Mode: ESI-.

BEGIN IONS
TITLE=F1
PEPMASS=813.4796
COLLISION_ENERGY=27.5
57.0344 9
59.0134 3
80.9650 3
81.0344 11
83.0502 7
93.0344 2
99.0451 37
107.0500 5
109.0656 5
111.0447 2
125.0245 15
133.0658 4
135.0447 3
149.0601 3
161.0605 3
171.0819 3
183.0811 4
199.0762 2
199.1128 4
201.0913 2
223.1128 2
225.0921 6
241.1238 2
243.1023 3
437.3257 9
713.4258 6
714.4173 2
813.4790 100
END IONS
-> By mass alone: 125.0245 C6H5O3-, 99.0451 C5H7O2-, 93.0344 C6H5O-, 83.0502 C5H7O-, 81.0344 C5H5O-, 57.0344 C3H5O-.

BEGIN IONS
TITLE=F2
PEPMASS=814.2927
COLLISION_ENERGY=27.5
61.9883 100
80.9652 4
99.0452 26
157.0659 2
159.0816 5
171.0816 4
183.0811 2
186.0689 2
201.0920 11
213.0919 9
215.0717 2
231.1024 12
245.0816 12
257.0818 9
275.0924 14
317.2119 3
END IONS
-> By mass alone: 159.0816 C11H11O-, 99.0452 C5H7O2-.

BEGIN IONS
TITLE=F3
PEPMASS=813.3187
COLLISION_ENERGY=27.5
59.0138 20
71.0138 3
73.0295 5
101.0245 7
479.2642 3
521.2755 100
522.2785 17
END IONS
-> Tentative composition C38H53O19-.

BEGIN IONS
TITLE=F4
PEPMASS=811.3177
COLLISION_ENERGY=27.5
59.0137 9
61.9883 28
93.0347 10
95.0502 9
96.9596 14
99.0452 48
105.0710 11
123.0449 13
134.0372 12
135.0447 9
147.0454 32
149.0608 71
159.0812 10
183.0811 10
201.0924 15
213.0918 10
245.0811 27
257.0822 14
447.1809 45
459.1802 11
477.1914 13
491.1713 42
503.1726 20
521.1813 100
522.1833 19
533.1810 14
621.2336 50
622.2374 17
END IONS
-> Tentative composition C42H51O16-.

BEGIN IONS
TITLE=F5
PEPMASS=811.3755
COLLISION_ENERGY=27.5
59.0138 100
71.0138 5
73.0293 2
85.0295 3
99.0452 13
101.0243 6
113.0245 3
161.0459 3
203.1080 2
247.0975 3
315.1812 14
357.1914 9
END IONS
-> Tentative composition C40H59O17-. Estimated probability 0.80.
Peaks:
- 101.0243: C4H5O3-
- 99.0452: C5H7O2-
- 71.0138: C3H3O2-
- 59.0138: C2H3O2-

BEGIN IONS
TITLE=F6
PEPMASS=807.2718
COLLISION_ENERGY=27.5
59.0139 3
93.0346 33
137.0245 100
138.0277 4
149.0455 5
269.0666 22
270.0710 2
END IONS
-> Tentative composition C38H47O19-. Estimated probability 0.74.
Peaks:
- 269.0666: C12H13O7-
- 149.0455: C5H9O5-
- 137.0245: C7H5O3-
- 93.0346: C6H5O-

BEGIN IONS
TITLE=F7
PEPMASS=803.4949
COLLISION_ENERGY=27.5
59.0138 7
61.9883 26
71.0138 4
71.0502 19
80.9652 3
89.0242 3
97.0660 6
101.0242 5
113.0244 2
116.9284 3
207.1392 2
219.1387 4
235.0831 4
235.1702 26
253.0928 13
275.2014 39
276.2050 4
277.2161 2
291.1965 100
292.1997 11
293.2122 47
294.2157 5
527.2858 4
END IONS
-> Tentative composition C45H71O12-. Estimated probability 0.68.
Peaks:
- 293.2122: C18H29O3-
- 291.1965: C18H27O3-
- 253.0928: C9H17O8-
- 235.1702: C15H23O2-
- 101.0242: C4H5O3-
- 97.0660: C6H9O-
- 71.0502: C4H7O-
- 59.0138: C2H3O2-

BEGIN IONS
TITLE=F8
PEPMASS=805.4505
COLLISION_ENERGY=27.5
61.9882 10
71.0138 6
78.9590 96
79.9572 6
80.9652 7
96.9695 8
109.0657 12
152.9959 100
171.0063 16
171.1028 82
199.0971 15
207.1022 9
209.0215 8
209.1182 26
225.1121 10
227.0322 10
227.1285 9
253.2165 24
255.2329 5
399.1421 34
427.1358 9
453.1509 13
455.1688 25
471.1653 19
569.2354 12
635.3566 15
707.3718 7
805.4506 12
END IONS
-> By mass alone: 171.1028 C9H15O3-, 71.0138 C3H3O2-.

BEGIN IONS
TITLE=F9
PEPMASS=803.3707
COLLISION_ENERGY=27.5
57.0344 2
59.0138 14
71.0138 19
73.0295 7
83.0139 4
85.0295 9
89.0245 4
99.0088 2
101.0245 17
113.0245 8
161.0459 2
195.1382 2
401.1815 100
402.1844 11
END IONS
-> The ion is C38H59O18-.

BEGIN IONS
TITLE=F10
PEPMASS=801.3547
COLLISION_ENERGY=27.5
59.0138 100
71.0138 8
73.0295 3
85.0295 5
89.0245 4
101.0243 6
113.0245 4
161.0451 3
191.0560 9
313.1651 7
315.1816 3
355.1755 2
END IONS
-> Tentative composition C38H57O18-. Estimated probability 0.58.
Peaks:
- 191.0560: C7H11O6-
- 101.0243: C4H5O3-
- 85.0295: C4H5O2-
- 71.0138: C3H3O2-
- 59.0138: C2H3O2-

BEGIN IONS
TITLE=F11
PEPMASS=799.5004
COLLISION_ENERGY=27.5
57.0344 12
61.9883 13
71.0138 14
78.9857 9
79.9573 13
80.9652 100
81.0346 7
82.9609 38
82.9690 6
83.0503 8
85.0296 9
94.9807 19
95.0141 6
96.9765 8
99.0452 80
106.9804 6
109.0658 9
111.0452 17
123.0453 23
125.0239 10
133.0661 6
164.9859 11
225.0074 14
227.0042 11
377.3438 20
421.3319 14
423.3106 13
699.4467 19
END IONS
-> By mass alone: 123.0453 C7H7O2-, 111.0452 C6H7O2-, 109.0658 C7H9O-, 99.0452 C5H7O2-, 95.0141 C5H3O2-, 85.0296 C4H5O2-, 83.0503 C5H7O-, 81.0346 C5H5O-, 71.0138 C3H3O2-, 57.0344 C3H5O-.

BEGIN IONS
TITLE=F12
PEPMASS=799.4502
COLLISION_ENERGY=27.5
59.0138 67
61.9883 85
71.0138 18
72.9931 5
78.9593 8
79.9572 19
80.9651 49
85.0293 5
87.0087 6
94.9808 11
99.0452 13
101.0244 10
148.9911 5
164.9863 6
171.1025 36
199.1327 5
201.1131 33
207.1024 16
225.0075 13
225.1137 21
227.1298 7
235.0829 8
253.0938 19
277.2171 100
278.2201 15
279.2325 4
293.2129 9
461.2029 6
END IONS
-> By mass alone: 101.0244 C4H5O3-, 99.0452 C5H7O2-, 87.0087 C3H3O3-, 72.9931 C2HO3-, 71.0138 C3H3O2-, 59.0138 C2H3O2-.

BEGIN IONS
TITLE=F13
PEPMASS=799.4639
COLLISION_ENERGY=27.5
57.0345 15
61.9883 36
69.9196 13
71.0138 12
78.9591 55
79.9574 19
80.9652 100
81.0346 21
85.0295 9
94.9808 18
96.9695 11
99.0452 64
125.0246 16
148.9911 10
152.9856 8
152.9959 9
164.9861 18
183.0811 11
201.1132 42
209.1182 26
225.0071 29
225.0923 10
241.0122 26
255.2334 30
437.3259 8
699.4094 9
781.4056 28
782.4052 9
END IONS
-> By mass alone: 125.0246 C6H5O3-, 99.0452 C5H7O2-, 85.0295 C4H5O2-, 81.0346 C5H5O-, 71.0138 C3H3O2-, 57.0345 C3H5O-.

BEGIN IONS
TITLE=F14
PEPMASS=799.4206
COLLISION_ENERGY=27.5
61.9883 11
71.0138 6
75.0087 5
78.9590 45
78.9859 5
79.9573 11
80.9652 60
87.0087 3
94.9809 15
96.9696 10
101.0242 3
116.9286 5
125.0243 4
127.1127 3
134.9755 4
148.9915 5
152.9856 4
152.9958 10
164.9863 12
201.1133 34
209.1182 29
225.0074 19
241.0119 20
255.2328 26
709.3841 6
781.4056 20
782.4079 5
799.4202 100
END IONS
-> By mass alone: 125.0243 C6H5O3-, 75.0087 C2H3O3-, 71.0138 C3H3O2-.

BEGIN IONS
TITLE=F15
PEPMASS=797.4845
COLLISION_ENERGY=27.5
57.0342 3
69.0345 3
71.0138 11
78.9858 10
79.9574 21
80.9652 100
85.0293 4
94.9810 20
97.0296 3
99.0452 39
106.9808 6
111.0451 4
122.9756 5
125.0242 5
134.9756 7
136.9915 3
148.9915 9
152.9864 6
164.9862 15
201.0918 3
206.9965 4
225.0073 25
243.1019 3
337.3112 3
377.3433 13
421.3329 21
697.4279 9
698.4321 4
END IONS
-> By mass alone: 99.0452 C5H7O2-, 71.0138 C3H3O2-.

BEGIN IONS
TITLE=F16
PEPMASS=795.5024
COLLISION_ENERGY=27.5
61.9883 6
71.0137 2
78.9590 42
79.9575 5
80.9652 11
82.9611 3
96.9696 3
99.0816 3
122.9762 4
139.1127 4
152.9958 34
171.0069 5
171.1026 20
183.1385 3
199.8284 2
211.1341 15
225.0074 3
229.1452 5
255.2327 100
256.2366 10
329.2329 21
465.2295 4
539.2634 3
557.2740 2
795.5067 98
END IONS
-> The ion is C40H76O13P-.

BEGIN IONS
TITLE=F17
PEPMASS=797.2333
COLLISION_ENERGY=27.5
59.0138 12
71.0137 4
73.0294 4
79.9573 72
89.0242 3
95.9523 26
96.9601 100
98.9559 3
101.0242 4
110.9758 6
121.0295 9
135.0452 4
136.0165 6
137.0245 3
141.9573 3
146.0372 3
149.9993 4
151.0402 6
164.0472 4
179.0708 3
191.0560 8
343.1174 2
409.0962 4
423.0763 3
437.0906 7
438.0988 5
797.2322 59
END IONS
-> Tentative composition C36H45O18S-. Estimated probability 0.63.
Peaks:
- 797.2322: precursor
- 191.0560: C7H11O6-
- 151.0402: C8H7O3-
- 135.0452: C8H7O2-
- 121.0295: C7H5O2-
- 110.9758: CH3O4S-
- 96.9601: HO4S-
- 73.0294: C3H5O2-
- 71.0137: C3H3O2-
- 59.0138: C2H3O2-

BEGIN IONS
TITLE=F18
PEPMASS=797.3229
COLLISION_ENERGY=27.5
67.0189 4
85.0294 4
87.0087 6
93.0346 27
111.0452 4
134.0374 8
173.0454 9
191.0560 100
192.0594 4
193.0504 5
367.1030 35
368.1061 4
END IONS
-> By mass alone: 93.0346 C6H5O-, 87.0087 C3H3O3-. Often a marker: 93.0346 (phenolate); isomers are possible.

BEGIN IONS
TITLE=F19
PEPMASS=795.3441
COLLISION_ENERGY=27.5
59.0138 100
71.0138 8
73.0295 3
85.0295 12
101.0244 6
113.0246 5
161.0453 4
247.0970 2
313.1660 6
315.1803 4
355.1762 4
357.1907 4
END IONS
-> By mass alone: 101.0244 C4H5O3-, 85.0295 C4H5O2-, 71.0138 C3H3O2-, 59.0138 C2H3O2-.

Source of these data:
Organism listed for the study: Helianthus annuus
MS platform: Q Exactive
Study: Reference metabolome of Helianthus annuus, several tissues, redundant spectra removed
